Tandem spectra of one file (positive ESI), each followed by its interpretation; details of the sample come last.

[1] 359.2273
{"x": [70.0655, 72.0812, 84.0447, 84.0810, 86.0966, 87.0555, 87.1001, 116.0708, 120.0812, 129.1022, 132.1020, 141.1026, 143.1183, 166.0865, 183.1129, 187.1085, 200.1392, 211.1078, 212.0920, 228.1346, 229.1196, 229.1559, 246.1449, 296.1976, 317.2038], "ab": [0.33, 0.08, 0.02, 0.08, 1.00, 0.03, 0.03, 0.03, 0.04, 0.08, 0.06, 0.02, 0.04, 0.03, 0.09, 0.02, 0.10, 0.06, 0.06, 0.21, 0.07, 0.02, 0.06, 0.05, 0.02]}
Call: [M+H]+ of C16H30N4O5; a weak lead is Leu-Asn-Ile, CCC(C)C(NC(=O)C(CC(N)=O)NC(=O)C(N)CC(C)C)C(=O)O or something close to it. (p = 0.52). RT 227 s.
Candidates for C16H30N4O5 [M+H]+, with the chance of each: 0.17 Leu-Asn-Ile, CCC(C)C(NC(=O)C(CC(N)=O)NC(=O)C(N)CC(C)C)C(=O)O | 0.12 Ile-Asn-Ile, CCC(C)C(N)C(=O)NC(CC(N)=O)C(=O)NC(C(=O)O)C(C)CC | 0.07 Ile-Asn-Leu, CCC(C)C(N)C(=O)NC(CC(N)=O)C(=O)NC(CC(C)C)C(=O)O | 0.06 Leu-Asn-Leu, CC(C)CC(N)C(=O)NC(CC(N)=O)C(=O)NC(CC(C)C)C(=O)O | 0.58 not listed
Peaks: 70.0655 = C4H8N+ | 72.0812 = C4H10N+ | 84.0810 = C5H10N+ | 86.0966 = C5H12N+ | 120.0812 = C8H10N+ | 129.1022 = C6H13N2O+ | 132.1020 = C6H14NO2+ | 183.1129 = C9H15N2O2+ | 200.1392 = C9H18N3O2+ | 211.1078 = C10H15N2O3+ | 212.0920 = C10H14NO4+ | 228.1346 = C10H18N3O3+ | 229.1196 = C10H17N2O4+ | 246.1449 = C10H20N3O4+ | 296.1976 = C15H26N3O3+

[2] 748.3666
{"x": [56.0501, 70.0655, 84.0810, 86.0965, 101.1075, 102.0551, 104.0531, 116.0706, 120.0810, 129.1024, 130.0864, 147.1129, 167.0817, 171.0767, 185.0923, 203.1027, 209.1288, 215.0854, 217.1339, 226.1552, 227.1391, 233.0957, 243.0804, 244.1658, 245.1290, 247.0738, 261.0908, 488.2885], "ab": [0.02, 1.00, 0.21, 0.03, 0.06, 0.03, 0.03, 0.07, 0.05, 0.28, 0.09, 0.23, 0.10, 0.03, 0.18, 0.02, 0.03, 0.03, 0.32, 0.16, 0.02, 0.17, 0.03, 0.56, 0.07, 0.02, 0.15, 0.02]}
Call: [M+H]+ of C35H53N7O9S; probably CSCCC(NC(=O)C(N)CCC(=O)O)C(=O)N1CCCC1C(=O)NC(Cc1ccccc1)C(=O)N1CCCC1C(=O)NC(CCCCN)C(=O)O or a near isomer. Class: Polypeptides. (p = 0.78). RT 227 s.
Candidates for C35H53N7O9S [M+H]+, with the chance of each: 0.78 CSCCC(NC(=O)C(N)CCC(=O)O)C(=O)N1CCCC1C(=O)NC(Cc1ccccc1)C(=O)N1CCCC1C(=O)NC(CCCCN)C(=O)O | 0.22 not listed
Peaks: 70.0655 = C4H8N+ | 84.0810 = C5H10N+ | 101.1075 = C5H13N2+ | 116.0706 = C5H10NO2+ | 120.0810 = C8H10N+ | 129.1024 = C6H13N2O+ | 130.0864 = C6H12NO2+ | 147.1129 = C6H15N2O2+ | 167.0817 = C8H11N2O2+ | 185.0923 = C8H13N2O3+ | 217.1339 = C13H17N2O+ | 226.1552 = C11H20N3O2+ | 244.1658 = C11H22N3O3+ | 245.1290 = C14H17N2O2+

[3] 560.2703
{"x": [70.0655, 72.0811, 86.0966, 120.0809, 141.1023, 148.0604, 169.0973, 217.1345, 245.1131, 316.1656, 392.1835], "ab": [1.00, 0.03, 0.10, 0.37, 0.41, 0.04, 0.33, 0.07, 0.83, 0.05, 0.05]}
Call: [M+H]+ of C27H37N5O8; probably CC(N)C(=O)N1CCCC1C(=O)NC(Cc1ccccc1)C(=O)N1CCCC1C(=O)NC(CCC(=O)O)C(=O)O or a near isomer. (p = 0.77). RT 228 s.
Candidates for C27H37N5O8 [M+H]+, with the chance of each: 0.77 CC(N)C(=O)N1CCCC1C(=O)NC(Cc1ccccc1)C(=O)N1CCCC1C(=O)NC(CCC(=O)O)C(=O)O | 0.23 not listed
Peaks: 70.0655 = C4H8N+ | 86.0966 = C5H12N+ | 120.0809 = C8H10N+ | 141.1023 = C7H13N2O+ | 169.0973 = C8H13N2O2+ | 217.1345 = C13H17N2O+ | 245.1131 = C10H17N2O5+ | 316.1656 = C17H22N3O3+

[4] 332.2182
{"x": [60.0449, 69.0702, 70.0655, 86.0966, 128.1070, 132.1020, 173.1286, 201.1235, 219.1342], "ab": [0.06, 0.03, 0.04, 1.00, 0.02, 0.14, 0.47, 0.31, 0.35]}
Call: [M+H]+ of C15H29N3O5; a weak lead is Leu-Ser-Ile, CCC(C)C(NC(=O)C(CO)NC(=O)C(N)CC(C)C)C(=O)O or something close to it. (p = 0.51). RT 228 s.
Candidates for C15H29N3O5 [M+H]+, with the chance of each: 0.11 Ile-Ser-Ile, CCC(C)C(N)C(=O)NC(CO)C(=O)NC(C(=O)O)C(C)CC | 0.06 Leu-Ser-Leu, CC(C)CC(N)C(=O)NC(CO)C(=O)NC(CC(C)C)C(=O)O | 0.04 Ile-Ser-Leu, CCC(C)C(N)C(=O)NC(CO)C(=O)NC(CC(C)C)C(=O)O | 0.04 Leu-Ser-Ile, CCC(C)C(NC(=O)C(CO)NC(=O)C(N)CC(C)C)C(=O)O | 0.75 not listed
Peaks: 60.0449 = C2H6NO+ | 70.0655 = C4H8N+ | 86.0966 = C5H12N+ | 132.1020 = C6H14NO2+ | 173.1286 = C8H17N2O2+ | 201.1235 = C9H17N2O3+ | 219.1342 = C9H19N2O4+

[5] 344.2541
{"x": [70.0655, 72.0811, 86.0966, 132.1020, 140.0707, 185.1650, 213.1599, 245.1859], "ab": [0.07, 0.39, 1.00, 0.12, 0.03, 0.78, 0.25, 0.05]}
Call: [M+H]+ of C17H33N3O4; a weak lead is Val-Leu-Ile, CCC(C)C(NC(=O)C(CC(C)C)NC(=O)C(N)C(C)C)C(=O)O or something close to it. (p = 0.52). RT 228 s.
Candidates for C17H33N3O4 [M+H]+, with the chance of each: 0.06 Val-Ile-Ile, CCC(C)C(NC(=O)C(NC(=O)C(N)C(C)C)C(C)CC)C(=O)O | 0.04 Val-Ile-Leu, CCC(C)C(NC(=O)C(N)C(C)C)C(=O)NC(CC(C)C)C(=O)O | 0.03 Val-Leu-Ile, CCC(C)C(NC(=O)C(CC(C)C)NC(=O)C(N)C(C)C)C(=O)O | 0.87 not listed
Peaks: 70.0655 = C4H8N+ | 72.0811 = C4H10N+ | 86.0966 = C5H12N+ | 132.1020 = C6H14NO2+ | 185.1650 = C10H21N2O+ | 213.1599 = C11H21N2O2+ | 245.1859 = C12H25N2O3+

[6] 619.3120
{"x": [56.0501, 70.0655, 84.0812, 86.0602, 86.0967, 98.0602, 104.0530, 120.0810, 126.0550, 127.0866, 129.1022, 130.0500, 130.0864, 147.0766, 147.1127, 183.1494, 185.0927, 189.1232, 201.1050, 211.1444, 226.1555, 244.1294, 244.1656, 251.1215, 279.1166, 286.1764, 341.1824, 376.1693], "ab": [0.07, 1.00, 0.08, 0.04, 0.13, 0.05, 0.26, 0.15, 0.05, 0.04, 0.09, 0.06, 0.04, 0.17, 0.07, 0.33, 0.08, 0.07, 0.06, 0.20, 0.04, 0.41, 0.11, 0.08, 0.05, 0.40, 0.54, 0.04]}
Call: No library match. Ranked ion formulas (unconfirmed): C26H47N6O9S+ (100% of fragment height). Low-mass fragments fit 147.1127 C6H15N2O2+, 147.0766 C5H11N2O3+, 130.0500 C5H8NO3+, 120.0810 C8H10N+, 98.0602 C5H8NO+, 86.0967 C5H12N+, 84.0812 C5H10N+, 70.0655 C4H8N+, 56.0501 C3H6N+. Commonly read as 120.0810 (phenylalanine immonium), 70.0655 (proline immonium), though other structures fit. RT 231 s.

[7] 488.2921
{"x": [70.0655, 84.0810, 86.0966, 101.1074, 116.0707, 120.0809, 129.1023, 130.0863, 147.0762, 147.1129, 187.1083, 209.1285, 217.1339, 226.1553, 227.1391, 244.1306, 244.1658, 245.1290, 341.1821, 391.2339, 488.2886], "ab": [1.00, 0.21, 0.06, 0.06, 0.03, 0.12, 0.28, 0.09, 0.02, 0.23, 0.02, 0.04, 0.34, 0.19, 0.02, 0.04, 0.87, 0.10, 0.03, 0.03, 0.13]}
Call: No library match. Ranked ion formulas (unconfirmed): C30H38N3O3+ (93% of fragment height). Low-mass fragments fit 147.1129 C6H15N2O2+, 130.0863 C6H12NO2+, 129.1023 C6H13N2O+, 120.0809 C8H10N+, 101.1074 C5H13N2+, 86.0966 C5H12N+, 84.0810 C5H10N+, 70.0655 C4H8N+. Commonly read as 84.0810 (lysine or pipecolate immonium), 70.0655 (proline immonium), though other structures fit. RT 231 s.

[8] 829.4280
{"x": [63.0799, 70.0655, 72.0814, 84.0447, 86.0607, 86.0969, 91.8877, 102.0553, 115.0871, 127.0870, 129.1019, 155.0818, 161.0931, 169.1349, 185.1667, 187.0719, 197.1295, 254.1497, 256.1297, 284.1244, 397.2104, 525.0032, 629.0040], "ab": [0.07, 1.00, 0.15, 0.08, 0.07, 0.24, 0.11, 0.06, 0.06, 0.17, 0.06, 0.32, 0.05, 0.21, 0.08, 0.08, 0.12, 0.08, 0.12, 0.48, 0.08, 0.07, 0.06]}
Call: C36H61N8O14+; most likely C36H60N8O14 as [M+H]+. No structure assigned. A better scan would help confirm this. (p = 0.72). RT 233 s.
Peaks: 70.0655 = C4H8N+ | 72.0814 = C4H10N+ | 84.0447 = C4H6NO+ | 86.0607 = C4H8NO+ | 86.0969 = C5H12N+ | 102.0553 = C4H8NO2+ | 115.0871 = C5H11N2O+ | 127.0870 = C6H11N2O+ | 129.1019 = C6H13N2O+ | 155.0818 = C7H11N2O2+ | 161.0931 = C6H13N2O3+ | 197.1295 = C10H17N2O2+ | 254.1497 = C12H20N3O3+

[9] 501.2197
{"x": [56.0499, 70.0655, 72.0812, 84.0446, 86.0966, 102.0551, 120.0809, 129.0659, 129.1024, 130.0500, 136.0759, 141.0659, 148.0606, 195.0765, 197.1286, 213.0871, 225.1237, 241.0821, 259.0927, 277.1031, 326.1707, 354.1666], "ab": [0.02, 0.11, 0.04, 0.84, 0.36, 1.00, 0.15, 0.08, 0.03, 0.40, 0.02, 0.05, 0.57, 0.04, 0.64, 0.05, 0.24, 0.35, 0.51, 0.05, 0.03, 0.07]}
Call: C21H33N4O10+; most likely C21H32N4O10 as [M+H]+. No structure assigned. (p = 0.88). RT 233 s.
Candidates for C21H32N4O10 [M+H]+, with the chance of each: 0.13 CC(C)CC(NC(=O)C1CCC(=O)N1)C(=O)NC(CCC(=O)O)C(=O)NC(CCC(=O)O)C(=O)O (in silico) | 0.05 CCC(C)C(NC(=O)C1CCC(=O)N1)C(=O)NC(CCC(=O)O)C(=O)NC(CCC(=O)O)C(=O)O (in silico) | 0.82 not listed
Peaks: 70.0655 = C4H8N+ | 72.0812 = C4H10N+ | 84.0446 = C4H6NO+ | 86.0966 = C5H12N+ | 102.0551 = C4H8NO2+ | 120.0809 = C8H10N+ | 129.0659 = C5H9N2O2+ | 130.0500 = C5H8NO3+ | 141.0659 = C6H9N2O2+ | 148.0606 = C5H10NO4+ | 195.0765 = C9H11N2O3+ | 197.1286 = C10H17N2O2+ | 213.0871 = C9H13N2O4+ | 225.1237 = C11H17N2O3+ | 241.0821 = C10H13N2O5+ | 259.0927 = C10H15N2O6+ | 277.1031 = C10H17N2O7+ | 354.1666 = C16H24N3O6+

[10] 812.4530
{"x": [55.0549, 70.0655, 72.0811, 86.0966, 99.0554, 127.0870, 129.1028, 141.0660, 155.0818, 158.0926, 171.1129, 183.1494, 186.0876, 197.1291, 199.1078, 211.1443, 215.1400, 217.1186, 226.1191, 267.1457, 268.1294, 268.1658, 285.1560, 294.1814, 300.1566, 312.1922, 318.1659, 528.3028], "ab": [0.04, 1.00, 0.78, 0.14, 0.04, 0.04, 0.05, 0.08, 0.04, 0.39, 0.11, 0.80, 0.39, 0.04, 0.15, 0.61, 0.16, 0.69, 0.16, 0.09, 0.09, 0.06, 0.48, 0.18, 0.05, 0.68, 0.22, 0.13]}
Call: Best ion formula, uncertain: C36H62N9O12+. (p = 0.74). RT 234 s.
Peaks: 70.0655 = C4H8N+ | 72.0811 = C4H10N+ | 86.0966 = C5H12N+ | 127.0870 = C6H11N2O+ | 129.1028 = C6H13N2O+ | 141.0660 = C6H9N2O2+ | 158.0926 = C6H12N3O2+ | 171.1129 = C8H15N2O2+ | 183.1494 = C10H19N2O+ | 186.0876 = C7H12N3O3+ | 197.1291 = C10H17N2O2+ | 199.1078 = C9H15N2O3+ | 211.1443 = C11H19N2O2+ | 215.1400 = C10H19N2O3+ | 217.1186 = C9H17N2O4+ | 226.1191 = C10H16N3O3+ | 267.1457 = C12H19N4O3+ | 268.1658 = C13H22N3O3+ | 294.1814 = C15H24N3O3+

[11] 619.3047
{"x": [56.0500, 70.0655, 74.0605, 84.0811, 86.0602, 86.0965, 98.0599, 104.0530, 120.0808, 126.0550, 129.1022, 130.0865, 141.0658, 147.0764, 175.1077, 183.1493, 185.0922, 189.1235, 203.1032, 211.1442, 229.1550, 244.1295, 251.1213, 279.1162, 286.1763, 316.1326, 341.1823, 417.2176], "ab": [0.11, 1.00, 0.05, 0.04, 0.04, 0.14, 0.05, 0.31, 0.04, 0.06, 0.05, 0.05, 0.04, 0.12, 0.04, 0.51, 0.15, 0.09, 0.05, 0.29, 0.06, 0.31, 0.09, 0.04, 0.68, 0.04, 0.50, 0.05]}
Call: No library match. No confident formula. Low-mass fragments fit 147.0764 C5H11N2O3+, 86.0965 C5H12N+, 74.0605 C3H8NO+, 70.0655 C4H8N+, 56.0500 C3H6N+. Commonly read as 70.0655 (proline immonium), though other structures fit. RT 235 s.

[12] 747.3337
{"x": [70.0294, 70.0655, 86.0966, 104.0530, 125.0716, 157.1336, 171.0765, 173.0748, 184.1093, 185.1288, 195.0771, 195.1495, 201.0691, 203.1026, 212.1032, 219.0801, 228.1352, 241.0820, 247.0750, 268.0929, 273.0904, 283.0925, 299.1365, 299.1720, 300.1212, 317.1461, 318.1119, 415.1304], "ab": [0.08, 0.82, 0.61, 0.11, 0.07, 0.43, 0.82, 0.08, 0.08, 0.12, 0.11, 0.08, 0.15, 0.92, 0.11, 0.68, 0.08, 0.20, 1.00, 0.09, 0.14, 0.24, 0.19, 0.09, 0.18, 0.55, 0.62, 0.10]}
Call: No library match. Ranked ion formulas (unconfirmed): C29H55N4O16S+ (100% of fragment height); C37H51N2O14+ (94% of fragment height). Assuming C29H55N4O16S+: fragment formulas: 415.1304 C12H23N4O12+, 300.1212 C9H22N3O6S+, 299.1720 C13H23N4O4+, 283.0925 C12H15N2O6+, 268.0929 C11H14N3O5+, 241.0820 C10H13N2O5+, 228.1352 C10H18N3O3+, 212.1032 C9H14N3O3+, 203.1026 C8H15N2O4+, 195.1495 C11H19N2O+, 195.0771 C9H11N2O3+, 185.1288 C9H17N2O2+, 173.0748 C7H13N2OS+, 171.0765 C7H11N2O3+, 157.1336 C8H17N2O+, 125.0716 C6H9N2O+, 104.0530 C4H10NS+, 86.0966 C5H12N+, 70.0655 C4H8N+, 70.0294 C3H4NO+. RT 236 s.

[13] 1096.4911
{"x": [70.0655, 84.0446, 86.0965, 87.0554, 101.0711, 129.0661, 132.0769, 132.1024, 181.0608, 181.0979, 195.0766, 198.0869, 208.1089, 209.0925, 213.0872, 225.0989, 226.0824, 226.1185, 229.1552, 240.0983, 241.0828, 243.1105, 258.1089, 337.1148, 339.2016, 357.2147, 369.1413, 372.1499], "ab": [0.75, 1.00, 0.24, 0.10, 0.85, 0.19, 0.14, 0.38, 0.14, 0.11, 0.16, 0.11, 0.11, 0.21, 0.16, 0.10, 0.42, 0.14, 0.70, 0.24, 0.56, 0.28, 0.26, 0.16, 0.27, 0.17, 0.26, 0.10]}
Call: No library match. No confident formula. Low-mass fragments fit 132.1024 C6H14NO2+, 129.0661 C5H9N2O2+, 101.0711 C4H9N2O+, 87.0554 C3H7N2O+, 86.0965 C5H12N+, 84.0446 C4H6NO+, 70.0655 C4H8N+. Commonly read as 86.0965 (leucine or isoleucine immonium), 84.0446 (glutamate or glutamine fragment), 70.0655 (proline immonium), though other structures fit. RT 239 s.

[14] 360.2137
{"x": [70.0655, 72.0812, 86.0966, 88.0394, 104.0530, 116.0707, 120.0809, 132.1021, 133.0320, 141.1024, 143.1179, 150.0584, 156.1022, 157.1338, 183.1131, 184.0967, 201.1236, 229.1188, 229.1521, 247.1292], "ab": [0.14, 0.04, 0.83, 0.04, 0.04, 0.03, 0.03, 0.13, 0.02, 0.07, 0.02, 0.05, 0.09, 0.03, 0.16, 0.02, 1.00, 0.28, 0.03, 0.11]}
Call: [M+H]+ of C16H29N3O6; a weak lead is Leu-Asp-Ile, CCC(C)C(NC(=O)C(CC(=O)O)NC(=O)C(N)CC(C)C)C(=O)O or something close to it. (p = 0.51). RT 239 s.
Candidates for C16H29N3O6 [M+H]+, with the chance of each: 0.13 Ile-Asp-Ile, CCC(C)C(N)C(=O)NC(CC(=O)O)C(=O)NC(C(=O)O)C(C)CC | 0.08 Leu-Asp-Ile, CCC(C)C(NC(=O)C(CC(=O)O)NC(=O)C(N)CC(C)C)C(=O)O | 0.06 Ile-Asp-Leu, CCC(C)C(N)C(=O)NC(CC(=O)O)C(=O)NC(CC(C)C)C(=O)O | 0.06 Leu-Asp-Leu, CC(C)CC(N)C(=O)NC(CC(=O)O)C(=O)NC(CC(C)C)C(=O)O | 0.67 not listed
Peaks: 70.0655 = C4H8N+ | 72.0812 = C4H10N+ | 86.0966 = C5H12N+ | 132.1021 = C6H14NO2+ | 141.1024 = C7H13N2O+ | 156.1022 = C8H14NO2+ | 183.1131 = C9H15N2O2+ | 201.1236 = C9H17N2O3+ | 229.1188 = C10H17N2O4+ | 247.1292 = C10H19N2O5+

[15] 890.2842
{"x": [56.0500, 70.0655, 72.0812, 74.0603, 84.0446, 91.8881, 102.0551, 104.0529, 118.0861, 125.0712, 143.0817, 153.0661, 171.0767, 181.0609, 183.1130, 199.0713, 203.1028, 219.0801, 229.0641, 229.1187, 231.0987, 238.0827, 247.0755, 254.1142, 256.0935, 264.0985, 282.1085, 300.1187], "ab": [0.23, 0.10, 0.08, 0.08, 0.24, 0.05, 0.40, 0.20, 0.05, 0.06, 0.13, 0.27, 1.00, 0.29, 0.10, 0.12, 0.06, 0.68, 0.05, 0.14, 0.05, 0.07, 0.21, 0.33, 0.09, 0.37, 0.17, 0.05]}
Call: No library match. No confident formula. Low-mass fragments fit 171.0767 C7H11N2O3+, 153.0661 C7H9N2O2+, 143.0817 C6H11N2O2+, 125.0712 C6H9N2O+, 102.0551 C4H8NO2+, 84.0446 C4H6NO+, 74.0603 C3H8NO+, 72.0812 C4H10N+, 70.0655 C4H8N+, 56.0500 C3H6N+. Commonly read as 84.0446 (glutamate or glutamine fragment), though other structures fit. RT 240 s.

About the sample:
Acquired on: Q Exactive
Preparation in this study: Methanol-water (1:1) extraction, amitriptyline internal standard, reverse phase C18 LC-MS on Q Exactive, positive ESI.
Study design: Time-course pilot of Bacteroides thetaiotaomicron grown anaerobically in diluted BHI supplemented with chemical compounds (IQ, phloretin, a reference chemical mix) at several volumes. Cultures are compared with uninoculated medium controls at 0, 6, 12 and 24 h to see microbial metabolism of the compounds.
Extract: methanol-water (1:1)
Method: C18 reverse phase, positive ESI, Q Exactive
Treatment: phloretin
Setting: anaerobic
Run type: medium control
Medium: diluted BHI
Time: 0 h
Project: Bacteroides thetaiotaomicron
Tags: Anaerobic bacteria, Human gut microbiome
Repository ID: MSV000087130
